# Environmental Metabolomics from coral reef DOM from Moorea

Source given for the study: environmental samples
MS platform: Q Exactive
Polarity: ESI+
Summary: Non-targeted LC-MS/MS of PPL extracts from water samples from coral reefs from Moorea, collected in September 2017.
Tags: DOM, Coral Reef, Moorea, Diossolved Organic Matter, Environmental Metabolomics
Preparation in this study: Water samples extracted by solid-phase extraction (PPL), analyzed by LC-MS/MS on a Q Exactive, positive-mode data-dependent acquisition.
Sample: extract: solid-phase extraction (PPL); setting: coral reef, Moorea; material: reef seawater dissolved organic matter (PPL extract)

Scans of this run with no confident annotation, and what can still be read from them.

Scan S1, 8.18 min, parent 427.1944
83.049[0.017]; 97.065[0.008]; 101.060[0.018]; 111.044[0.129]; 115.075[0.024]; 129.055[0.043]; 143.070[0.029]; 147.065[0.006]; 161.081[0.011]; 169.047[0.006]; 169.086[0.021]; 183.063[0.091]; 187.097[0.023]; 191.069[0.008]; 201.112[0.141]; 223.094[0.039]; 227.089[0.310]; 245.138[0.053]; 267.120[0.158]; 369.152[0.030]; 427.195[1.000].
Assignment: Fragments with one fitting formula: 169.086 C9H13O3+, 143.070 C7H11O3+, 129.055 C6H9O3+, 115.075 C6H11O2+, 111.044 C6H7O2+, 101.060 C5H9O2+, 83.049 C5H7O+.

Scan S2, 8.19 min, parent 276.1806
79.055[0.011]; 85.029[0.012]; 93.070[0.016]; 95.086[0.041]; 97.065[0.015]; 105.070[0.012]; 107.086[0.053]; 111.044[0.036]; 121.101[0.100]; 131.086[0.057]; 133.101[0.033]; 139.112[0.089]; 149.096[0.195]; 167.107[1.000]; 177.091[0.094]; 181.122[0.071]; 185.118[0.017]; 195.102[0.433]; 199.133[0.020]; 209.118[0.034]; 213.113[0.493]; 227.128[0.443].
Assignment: Fragments with one fitting formula: 139.112 C9H15O+.

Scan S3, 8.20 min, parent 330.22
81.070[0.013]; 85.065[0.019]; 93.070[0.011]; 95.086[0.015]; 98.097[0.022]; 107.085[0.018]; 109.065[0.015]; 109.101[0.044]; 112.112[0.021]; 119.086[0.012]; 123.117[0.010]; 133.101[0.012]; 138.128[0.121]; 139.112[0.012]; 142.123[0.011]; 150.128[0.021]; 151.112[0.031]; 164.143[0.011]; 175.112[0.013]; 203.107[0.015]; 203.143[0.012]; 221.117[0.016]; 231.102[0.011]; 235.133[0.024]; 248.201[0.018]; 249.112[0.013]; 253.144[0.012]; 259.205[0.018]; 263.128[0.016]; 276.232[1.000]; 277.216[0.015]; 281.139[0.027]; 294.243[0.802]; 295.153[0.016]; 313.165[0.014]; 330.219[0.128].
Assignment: Fragments with one fitting formula: 138.128 C9H16N+.

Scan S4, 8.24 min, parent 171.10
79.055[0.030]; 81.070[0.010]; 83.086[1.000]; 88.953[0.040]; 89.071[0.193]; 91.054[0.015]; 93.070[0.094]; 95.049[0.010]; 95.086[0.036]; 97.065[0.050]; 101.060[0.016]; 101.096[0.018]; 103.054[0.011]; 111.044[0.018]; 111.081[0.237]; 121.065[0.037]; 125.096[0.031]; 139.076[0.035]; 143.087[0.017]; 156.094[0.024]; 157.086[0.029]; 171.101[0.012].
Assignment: Fragments with one fitting formula: 111.081 C7H11O+, 97.065 C6H9O+, 93.070 C7H9+, 83.086 C6H11+.

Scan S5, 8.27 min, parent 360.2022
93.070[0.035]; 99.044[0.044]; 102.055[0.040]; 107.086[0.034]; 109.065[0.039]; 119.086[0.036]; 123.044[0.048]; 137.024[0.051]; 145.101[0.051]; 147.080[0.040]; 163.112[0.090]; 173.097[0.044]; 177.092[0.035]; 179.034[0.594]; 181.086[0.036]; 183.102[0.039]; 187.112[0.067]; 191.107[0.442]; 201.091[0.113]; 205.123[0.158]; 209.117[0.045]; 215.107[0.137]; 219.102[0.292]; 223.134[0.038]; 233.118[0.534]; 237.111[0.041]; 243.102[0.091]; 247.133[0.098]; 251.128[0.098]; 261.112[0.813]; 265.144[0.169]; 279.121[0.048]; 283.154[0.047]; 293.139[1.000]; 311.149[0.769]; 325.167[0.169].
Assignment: Fragments with one fitting formula: 163.112 C11H15O+, 145.101 C11H13+.

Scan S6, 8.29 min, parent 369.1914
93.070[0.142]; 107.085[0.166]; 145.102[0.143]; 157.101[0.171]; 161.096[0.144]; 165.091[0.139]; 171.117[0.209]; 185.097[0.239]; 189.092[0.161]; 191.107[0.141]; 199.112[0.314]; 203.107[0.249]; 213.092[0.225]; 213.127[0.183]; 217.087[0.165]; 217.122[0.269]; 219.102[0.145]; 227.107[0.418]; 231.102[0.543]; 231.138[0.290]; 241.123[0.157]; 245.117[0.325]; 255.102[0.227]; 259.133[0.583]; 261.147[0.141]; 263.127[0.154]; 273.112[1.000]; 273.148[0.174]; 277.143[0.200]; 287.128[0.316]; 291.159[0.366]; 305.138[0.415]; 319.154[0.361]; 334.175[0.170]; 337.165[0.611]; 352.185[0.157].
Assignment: Fragments with one fitting formula: 171.117 C13H15+, 161.096 C11H13O+, 157.101 C12H13+, 145.102 C11H13+, 107.085 C8H11+, 93.070 C7H9+.

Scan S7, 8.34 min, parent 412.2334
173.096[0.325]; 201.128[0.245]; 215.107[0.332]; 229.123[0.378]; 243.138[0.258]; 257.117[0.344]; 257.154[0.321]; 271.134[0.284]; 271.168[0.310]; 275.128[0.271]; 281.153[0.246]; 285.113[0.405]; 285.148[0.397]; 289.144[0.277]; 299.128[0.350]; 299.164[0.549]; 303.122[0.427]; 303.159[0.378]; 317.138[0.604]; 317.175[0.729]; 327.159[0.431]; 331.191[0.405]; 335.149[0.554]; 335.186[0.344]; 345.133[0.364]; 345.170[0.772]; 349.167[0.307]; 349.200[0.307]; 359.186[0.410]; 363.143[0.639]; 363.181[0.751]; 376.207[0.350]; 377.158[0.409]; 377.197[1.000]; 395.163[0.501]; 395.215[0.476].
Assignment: No confident match or formula.

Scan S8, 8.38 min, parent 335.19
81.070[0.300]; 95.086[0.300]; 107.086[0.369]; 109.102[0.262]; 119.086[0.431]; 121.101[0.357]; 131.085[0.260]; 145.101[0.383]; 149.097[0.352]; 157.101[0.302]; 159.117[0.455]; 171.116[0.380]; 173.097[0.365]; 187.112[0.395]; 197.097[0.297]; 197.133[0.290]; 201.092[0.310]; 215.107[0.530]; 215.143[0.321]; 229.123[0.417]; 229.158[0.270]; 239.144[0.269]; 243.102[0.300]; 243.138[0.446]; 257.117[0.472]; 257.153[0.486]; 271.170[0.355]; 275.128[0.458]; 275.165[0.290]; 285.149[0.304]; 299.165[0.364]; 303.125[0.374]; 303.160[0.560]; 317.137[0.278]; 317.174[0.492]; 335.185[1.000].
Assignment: Reads as calcium adduct ion (CaC18H31O3+).

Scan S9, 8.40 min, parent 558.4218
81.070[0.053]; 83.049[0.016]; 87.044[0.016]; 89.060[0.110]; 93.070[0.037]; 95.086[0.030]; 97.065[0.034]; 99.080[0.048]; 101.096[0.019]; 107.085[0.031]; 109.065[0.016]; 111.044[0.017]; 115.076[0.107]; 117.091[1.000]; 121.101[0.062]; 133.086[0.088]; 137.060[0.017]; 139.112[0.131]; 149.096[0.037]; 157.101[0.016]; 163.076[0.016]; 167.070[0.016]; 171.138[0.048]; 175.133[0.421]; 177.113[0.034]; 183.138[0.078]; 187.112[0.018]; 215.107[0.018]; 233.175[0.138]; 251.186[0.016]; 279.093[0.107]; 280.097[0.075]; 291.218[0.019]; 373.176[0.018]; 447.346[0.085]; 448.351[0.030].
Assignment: Fragments with one fitting formula: 139.112 C9H15O+, 133.086 C6H13O3+, 121.101 C9H13+, 117.091 C6H13O2+, 115.076 C6H11O2+, 89.060 C4H9O2+, 81.070 C6H9+.

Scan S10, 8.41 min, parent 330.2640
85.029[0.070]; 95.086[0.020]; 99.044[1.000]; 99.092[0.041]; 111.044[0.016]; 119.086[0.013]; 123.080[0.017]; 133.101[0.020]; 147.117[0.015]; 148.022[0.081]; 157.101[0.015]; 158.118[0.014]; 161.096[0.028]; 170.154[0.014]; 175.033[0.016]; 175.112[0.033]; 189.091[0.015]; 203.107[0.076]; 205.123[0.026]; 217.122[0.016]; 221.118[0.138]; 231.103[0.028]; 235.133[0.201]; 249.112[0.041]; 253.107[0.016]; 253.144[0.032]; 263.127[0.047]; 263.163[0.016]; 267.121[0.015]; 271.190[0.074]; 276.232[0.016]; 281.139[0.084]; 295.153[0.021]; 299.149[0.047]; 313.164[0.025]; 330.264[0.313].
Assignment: Fragments with one fitting formula: 99.044 C5H7O2+, 85.029 C4H5O2+.

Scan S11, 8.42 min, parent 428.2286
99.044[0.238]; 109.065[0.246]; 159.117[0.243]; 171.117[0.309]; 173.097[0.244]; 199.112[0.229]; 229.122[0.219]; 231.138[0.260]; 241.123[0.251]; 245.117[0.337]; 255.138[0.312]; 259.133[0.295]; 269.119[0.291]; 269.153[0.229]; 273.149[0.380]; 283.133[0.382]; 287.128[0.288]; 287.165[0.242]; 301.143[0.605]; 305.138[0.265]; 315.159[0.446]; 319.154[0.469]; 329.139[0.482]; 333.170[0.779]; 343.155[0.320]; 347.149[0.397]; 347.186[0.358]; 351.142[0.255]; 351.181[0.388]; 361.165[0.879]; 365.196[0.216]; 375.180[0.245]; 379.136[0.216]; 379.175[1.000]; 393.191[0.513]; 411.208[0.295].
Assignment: Fragments with one fitting formula: 171.117 C13H15+, 159.117 C12H15+, 109.065 C7H9O+, 99.044 C5H7O2+.

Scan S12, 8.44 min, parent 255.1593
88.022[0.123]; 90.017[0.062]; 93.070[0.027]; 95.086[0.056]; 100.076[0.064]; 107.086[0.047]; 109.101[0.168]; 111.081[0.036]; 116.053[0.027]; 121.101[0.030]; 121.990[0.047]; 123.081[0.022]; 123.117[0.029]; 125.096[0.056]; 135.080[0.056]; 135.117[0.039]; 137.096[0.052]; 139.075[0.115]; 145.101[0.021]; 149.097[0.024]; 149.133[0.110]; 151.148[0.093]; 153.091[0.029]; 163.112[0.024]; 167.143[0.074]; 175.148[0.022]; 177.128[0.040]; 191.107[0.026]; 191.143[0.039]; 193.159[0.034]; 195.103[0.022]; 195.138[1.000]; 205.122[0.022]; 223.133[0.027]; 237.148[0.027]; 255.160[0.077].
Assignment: Fragments with one fitting formula: 167.143 C11H19O+, 151.148 C11H19+, 149.133 C11H17+, 139.075 C8H11O2+, 137.096 C9H13O+, 135.080 C9H11O+, 125.096 C8H13O+, 109.101 C8H13+, 95.086 C7H11+.

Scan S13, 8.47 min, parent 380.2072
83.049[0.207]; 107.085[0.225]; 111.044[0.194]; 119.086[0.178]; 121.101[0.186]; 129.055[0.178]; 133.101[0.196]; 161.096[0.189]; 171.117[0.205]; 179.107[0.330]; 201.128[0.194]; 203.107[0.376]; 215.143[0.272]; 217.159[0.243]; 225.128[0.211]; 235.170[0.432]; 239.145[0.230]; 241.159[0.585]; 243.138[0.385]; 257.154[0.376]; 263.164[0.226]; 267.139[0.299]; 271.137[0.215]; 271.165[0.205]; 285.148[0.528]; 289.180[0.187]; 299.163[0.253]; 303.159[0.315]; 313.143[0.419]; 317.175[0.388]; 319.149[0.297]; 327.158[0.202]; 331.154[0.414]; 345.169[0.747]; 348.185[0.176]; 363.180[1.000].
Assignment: Fragments with one fitting formula: 171.117 C13H15+, 133.101 C10H13+, 129.055 C6H9O3+, 121.101 C9H13+, 119.086 C9H11+, 111.044 C6H7O2+, 107.085 C8H11+, 83.049 C5H7O+.

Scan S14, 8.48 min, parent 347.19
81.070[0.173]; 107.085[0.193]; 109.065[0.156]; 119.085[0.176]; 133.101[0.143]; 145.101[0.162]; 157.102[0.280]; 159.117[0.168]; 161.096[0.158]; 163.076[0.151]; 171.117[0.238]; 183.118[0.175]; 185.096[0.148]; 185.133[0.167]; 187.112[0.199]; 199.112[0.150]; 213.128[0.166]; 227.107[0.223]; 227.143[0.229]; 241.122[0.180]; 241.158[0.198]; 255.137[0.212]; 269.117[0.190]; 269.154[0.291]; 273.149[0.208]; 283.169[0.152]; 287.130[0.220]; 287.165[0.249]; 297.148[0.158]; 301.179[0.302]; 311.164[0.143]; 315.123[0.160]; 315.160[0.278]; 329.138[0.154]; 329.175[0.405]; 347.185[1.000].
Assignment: Reads as calcium adduct ion (CaC16H34NO2Cl+).

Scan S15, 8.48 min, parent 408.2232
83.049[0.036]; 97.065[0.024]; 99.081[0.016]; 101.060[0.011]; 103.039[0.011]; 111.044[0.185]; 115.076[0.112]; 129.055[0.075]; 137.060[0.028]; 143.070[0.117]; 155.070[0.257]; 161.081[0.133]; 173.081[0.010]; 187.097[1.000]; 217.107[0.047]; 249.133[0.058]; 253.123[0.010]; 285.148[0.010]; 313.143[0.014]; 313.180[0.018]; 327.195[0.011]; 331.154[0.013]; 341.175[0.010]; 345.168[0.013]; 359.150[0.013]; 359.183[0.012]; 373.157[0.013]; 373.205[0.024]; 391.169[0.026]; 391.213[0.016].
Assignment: Fragments with one fitting formula: 161.081 C7H13O4+, 155.070 C8H11O3+, 143.070 C7H11O3+, 129.055 C6H9O3+, 115.076 C6H11O2+, 111.044 C6H7O2+.

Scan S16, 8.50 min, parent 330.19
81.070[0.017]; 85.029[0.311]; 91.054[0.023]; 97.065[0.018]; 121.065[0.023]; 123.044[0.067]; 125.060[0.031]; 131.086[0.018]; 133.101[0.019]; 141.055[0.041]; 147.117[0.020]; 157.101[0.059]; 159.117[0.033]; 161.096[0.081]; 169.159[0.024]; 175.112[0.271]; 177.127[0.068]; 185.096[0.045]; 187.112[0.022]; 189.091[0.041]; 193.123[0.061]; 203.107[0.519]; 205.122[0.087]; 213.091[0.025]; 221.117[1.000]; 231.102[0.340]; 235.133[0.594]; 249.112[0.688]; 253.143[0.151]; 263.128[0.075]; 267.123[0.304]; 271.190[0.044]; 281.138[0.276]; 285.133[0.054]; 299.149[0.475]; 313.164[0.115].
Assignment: Fragments with one fitting formula: 157.101 C12H13+, 123.044 C7H7O2+, 85.029 C4H5O2+.
